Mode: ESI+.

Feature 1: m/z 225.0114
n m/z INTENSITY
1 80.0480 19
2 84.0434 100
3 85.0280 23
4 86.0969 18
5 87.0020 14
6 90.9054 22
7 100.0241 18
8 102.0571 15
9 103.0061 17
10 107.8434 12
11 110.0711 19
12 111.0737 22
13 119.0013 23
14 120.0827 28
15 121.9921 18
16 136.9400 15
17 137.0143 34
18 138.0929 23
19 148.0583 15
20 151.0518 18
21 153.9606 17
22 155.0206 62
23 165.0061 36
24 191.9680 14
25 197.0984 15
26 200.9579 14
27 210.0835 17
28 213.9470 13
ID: Ranked ion formulas (unconfirmed): C7H10KN2O2S+ 0.24. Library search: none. Retention 49 s.

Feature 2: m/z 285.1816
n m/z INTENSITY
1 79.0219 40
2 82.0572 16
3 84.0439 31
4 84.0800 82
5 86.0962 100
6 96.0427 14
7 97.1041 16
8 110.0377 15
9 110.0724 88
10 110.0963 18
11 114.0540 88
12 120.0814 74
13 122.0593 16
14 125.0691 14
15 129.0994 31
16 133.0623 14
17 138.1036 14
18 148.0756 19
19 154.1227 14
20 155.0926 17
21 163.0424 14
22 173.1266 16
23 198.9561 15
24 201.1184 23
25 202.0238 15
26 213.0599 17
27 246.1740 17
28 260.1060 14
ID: By mass alone: 86.0962 C5H12N+, 84.0800 C5H10N+. Often a marker: 86.0962 (leucine or isoleucine immonium), 84.0800 (lysine or pipecolate immonium); isomers are possible. Ranked ion formulas (unconfirmed): C14H25N2O4+ 0.23. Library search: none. Retention 141 s.

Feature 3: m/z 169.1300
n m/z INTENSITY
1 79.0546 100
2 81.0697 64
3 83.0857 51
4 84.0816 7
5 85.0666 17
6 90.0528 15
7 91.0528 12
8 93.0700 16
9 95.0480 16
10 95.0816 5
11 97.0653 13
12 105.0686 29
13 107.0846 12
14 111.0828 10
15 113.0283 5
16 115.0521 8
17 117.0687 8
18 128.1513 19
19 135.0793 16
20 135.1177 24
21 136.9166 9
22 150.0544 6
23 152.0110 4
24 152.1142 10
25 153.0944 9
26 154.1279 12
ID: Formula: undetermined. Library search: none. Retention 156 s.

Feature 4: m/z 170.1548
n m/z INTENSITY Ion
1 79.0550 74 C6H7+ loss of C4H13NO
2 81.0697 100 C6H9+ loss of C4H11NO
3 83.0851 64 C6H11+ loss of C4H9NO
4 86.0609 37 C4H8NO+ loss of C6H12
5 91.0548 31 C7H7+ loss of C3H13NO
6 93.0690 22 C7H9+ loss of C3H11NO
7 95.0838 20 C7H11+ loss of C3H9NO
8 96.0539 15
9 97.0593 12
10 100.0766 14 C5H10NO+ loss of C5H10
11 105.0721 18
12 107.0833 15
13 109.1014 17 C8H13+ loss of C2H7NO
14 111.0811 19 C7H11O+ loss of C3H9N
15 119.0866 10
16 124.1089 10
17 125.0957 38 C8H13O+ loss of C2H7N
18 128.1098 16
19 128.1372 11
20 135.1183 33 C10H15+ loss of H2O + NH3
21 142.1206 15
22 143.1245 13
23 151.0719 9
24 153.0940 12
25 153.1245 15
26 154.1226 30 C9H16NO+ loss of CH4
27 155.1196 10
28 170.1540 82 C10H20NO+ precursor
ID: Likely formula C10H19NO ([M+H]+, ion C10H20NO+). Retention 158 s.

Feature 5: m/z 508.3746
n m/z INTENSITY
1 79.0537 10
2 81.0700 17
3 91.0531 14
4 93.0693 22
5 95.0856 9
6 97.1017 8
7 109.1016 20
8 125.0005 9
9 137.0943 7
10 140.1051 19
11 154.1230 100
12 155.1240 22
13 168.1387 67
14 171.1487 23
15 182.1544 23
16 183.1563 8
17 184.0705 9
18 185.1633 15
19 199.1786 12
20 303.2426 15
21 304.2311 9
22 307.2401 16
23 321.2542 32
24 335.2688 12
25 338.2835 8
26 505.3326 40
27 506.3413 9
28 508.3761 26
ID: By mass alone: 97.1017 C7H13+. Formula: undetermined. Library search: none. Retention 179 s.

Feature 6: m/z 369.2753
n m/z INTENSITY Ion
1 79.0549 36 C6H7+
2 81.0697 72 C6H9+
3 84.0922 15
4 86.0989 15
5 91.0544 28 C7H7+
6 93.0665 27 C2H9N2O2+
7 95.0859 56 C7H11+
8 105.0428 15
9 107.0852 29 C8H11+
10 109.0996 18 C8H13+
11 117.0697 19 C9H9+
12 119.0775 19
13 137.0983 20
14 139.1107 16 C9H15O+
15 140.1066 33 C8H14NO+
16 145.1022 18 C11H13+
17 154.1236 68 C9H16NO+
18 166.0636 18
19 168.1381 41 C10H18NO+
20 170.1154 21
21 171.1515 59 C9H19N2O+ loss of C11H18O3
22 182.1552 100 C11H20NO+ loss of C9H17NO3
23 183.1621 18
24 196.1689 74 C12H22NO+ loss of C8H15NO3
25 210.1893 21
26 274.2229 16
27 351.2694 19
28 367.2796 16
ID: Best ion formula, uncertain: C20H37N2O4+. This scan alone may not settle the call. Retention 184 s.
Candidates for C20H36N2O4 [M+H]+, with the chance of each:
  NCC1(CC(=O)OCCOC(=O)CC2(CN)CCCCC2)CCCCC1, p=24%
  none of these, p=76%

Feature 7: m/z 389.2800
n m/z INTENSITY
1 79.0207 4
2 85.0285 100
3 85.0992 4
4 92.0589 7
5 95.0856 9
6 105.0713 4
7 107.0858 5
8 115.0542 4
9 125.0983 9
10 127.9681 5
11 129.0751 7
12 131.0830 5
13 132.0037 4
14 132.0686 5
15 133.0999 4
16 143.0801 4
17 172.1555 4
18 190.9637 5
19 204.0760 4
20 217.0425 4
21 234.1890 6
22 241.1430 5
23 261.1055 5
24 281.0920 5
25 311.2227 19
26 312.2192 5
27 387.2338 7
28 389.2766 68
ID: Ranked ion formulas (unconfirmed): C23H37N2O3+ 0.22. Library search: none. Retention 189 s.

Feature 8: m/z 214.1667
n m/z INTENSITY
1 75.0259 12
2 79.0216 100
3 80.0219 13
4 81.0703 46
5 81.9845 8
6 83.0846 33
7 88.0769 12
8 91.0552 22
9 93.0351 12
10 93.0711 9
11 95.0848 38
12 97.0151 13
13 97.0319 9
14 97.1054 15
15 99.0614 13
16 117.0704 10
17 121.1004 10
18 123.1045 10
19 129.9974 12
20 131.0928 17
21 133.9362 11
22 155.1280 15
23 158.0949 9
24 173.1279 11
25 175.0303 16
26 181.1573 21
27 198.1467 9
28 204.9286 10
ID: Formula: undetermined. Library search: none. Retention 193 s.

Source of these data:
Organism or sample type: Mus musculus
Mass spectrometer: maXis
Run details: material: footpad tissue
Project: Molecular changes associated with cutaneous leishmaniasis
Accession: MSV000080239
